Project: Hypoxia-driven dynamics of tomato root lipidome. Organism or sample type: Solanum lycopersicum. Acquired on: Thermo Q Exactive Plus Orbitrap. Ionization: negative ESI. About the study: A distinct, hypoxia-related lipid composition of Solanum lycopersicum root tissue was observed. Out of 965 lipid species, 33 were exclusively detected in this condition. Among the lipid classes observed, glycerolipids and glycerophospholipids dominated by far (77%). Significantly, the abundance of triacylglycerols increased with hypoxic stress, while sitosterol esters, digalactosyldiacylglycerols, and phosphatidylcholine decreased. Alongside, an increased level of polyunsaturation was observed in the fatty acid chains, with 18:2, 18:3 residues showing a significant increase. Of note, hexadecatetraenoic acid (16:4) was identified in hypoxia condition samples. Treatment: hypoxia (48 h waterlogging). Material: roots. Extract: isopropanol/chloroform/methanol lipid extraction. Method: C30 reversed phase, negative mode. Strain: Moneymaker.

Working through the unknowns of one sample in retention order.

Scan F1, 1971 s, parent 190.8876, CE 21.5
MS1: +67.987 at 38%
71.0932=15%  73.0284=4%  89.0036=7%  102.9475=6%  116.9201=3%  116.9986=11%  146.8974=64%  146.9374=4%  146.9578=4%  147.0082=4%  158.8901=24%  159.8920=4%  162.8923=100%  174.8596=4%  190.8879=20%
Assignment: Reads as inorganic or metal-containing ion. Estimated probability 0.80.

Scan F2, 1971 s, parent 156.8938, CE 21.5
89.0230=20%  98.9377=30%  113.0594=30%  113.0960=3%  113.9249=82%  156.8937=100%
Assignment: Reads as inorganic or metal-containing ion. Estimated probability 0.80. The spectrum may be mixed.

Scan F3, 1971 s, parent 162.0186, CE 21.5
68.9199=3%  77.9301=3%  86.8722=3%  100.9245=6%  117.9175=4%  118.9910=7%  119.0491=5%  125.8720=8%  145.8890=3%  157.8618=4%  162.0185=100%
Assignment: Reads as inorganic or metal-containing ion. Estimated probability 0.65.

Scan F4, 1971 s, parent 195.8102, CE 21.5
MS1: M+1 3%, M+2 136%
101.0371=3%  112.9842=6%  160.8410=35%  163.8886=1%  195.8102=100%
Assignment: Reads as inorganic or metal-containing ion. Estimated probability 0.80.

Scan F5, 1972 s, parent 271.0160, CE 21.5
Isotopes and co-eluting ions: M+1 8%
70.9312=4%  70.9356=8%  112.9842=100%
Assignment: Reads as inorganic or metal-containing ion. Estimated probability 0.80.

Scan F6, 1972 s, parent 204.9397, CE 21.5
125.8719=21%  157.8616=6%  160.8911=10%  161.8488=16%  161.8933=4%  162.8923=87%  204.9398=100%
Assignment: Reads as inorganic or metal-containing ion. Estimated probability 0.80.

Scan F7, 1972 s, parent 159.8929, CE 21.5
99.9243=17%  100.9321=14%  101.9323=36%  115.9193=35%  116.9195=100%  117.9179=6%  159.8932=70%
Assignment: Reads as inorganic or metal-containing ion. Estimated probability 0.80. The spectrum may be mixed.

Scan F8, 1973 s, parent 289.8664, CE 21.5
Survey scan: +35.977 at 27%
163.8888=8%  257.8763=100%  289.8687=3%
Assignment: Reads as inorganic or metal-containing ion. Estimated probability 0.65.

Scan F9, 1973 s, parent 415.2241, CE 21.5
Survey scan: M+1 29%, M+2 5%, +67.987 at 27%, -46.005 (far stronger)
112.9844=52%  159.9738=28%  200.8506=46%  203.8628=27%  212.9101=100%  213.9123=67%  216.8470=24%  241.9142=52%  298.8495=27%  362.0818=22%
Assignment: Best ion formula, uncertain: C23H31N2O5-. This scan alone may not settle the call. Some main peaks are unassigned, so the spectrum may be mixed.

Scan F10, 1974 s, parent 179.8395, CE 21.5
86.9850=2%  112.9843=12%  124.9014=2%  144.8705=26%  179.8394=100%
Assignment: Reads as inorganic or metal-containing ion. Estimated probability 0.80.

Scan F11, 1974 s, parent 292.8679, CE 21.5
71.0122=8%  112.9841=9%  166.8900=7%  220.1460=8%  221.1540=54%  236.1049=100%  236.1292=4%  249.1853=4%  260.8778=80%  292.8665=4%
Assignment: Reads as inorganic or metal-containing ion. This scan alone may not settle the call. Estimated probability 0.78. The spectrum may be mixed.

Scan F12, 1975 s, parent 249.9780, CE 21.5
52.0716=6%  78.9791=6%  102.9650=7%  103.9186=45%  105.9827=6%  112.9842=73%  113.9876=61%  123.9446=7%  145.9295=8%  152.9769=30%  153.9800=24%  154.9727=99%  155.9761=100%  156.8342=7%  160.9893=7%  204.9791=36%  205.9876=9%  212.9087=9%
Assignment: Reads as inorganic or metal-containing ion. Estimated probability 0.80. The spectrum may be mixed.

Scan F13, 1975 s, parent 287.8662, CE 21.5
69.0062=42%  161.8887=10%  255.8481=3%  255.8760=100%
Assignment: Reads as inorganic or metal-containing ion. This scan alone may not settle the call. Estimated probability 0.78.

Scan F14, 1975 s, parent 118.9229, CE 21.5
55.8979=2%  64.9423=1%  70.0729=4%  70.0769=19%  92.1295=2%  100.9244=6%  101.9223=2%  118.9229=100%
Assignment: Reads as inorganic or metal-containing ion. Estimated probability 0.80. The spectrum may be mixed.

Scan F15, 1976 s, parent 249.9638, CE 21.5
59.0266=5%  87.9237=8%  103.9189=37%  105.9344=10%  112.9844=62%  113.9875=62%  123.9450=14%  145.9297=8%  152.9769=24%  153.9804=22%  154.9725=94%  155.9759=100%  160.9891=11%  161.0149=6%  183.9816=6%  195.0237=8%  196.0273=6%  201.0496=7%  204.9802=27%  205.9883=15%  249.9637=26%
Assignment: Reads as inorganic or metal-containing ion. Estimated probability 0.80. The spectrum may be mixed.

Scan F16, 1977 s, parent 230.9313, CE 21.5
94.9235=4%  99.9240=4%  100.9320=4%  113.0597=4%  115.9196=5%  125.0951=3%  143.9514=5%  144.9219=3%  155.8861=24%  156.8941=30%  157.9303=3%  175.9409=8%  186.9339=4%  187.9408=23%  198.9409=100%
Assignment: Reads as inorganic or metal-containing ion. Estimated probability 0.80.

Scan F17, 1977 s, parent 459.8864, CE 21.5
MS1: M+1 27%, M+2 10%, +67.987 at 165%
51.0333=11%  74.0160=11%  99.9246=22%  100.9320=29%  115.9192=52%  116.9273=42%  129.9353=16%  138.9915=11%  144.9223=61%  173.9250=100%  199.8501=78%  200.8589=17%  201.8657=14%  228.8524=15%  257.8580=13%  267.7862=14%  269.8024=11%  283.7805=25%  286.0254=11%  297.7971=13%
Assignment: Reads as inorganic or metal-containing ion. Estimated probability 0.80.

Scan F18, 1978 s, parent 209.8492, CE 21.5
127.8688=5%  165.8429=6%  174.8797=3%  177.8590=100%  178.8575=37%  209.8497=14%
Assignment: Reads as inorganic or metal-containing ion. Estimated probability 0.80.

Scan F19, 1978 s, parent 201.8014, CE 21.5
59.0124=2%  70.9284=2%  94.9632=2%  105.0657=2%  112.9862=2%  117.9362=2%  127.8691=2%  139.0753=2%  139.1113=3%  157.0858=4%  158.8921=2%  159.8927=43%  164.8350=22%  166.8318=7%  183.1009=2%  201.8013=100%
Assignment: Reads as inorganic or metal-containing ion. Estimated probability 0.80. The spectrum may be mixed.
